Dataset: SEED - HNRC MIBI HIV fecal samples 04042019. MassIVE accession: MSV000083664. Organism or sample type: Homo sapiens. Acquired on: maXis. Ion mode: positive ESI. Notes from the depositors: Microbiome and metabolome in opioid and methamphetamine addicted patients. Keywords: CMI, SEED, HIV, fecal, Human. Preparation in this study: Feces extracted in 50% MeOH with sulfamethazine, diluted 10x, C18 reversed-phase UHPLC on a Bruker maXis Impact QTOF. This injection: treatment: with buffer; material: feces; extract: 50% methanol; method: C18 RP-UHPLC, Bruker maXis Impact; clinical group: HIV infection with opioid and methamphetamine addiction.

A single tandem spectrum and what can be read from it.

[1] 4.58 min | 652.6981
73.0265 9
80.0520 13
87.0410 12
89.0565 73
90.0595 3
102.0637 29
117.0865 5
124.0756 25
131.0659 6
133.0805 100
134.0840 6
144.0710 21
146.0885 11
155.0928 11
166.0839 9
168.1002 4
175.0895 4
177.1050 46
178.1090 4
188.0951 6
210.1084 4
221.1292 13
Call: By mass alone: 155.0928 C6H11N4O+, 124.0756 C7H10NO+. Formula: undetermined. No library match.
